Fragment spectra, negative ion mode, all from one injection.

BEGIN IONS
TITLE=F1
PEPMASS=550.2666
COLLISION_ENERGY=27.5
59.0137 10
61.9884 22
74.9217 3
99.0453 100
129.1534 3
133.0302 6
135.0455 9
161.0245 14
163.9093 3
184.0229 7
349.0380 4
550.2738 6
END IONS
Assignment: Tentative formulas, best first: C28H40NO10- (74% of fragment height). Assuming C28H40NO10-: fragment formulas: 161.0245 C9H5O3-, 135.0455 C8H7O2-, 133.0302 C8H5O2-, 99.0453 C5H7O2-, 59.0137 C2H3O2-. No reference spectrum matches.

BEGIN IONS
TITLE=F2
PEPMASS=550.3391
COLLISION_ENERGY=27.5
59.0139 100 C2H3O2-
61.9883 78
73.0296 14 C3H5O2-
75.0085 13 C2H3O3-
81.0521 10
121.0300 12 C7H5O2-
267.7108 13
490.3490 21
END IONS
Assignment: Ion formula probably C30H48NO8-.

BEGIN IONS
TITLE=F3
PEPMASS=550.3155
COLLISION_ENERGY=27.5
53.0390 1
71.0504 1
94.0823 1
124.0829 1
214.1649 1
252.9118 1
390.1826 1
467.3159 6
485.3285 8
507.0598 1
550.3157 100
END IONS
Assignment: Tentative formulas, best first: C26H49NO9P- (57% of fragment height). If right, neutral C26H50NO9P, [M-H]-. Assuming C26H49NO9P-: fragment formulas: 467.3159 C23H48O7P-, 71.0504 C4H7O-, 53.0390 C4H5-. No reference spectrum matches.
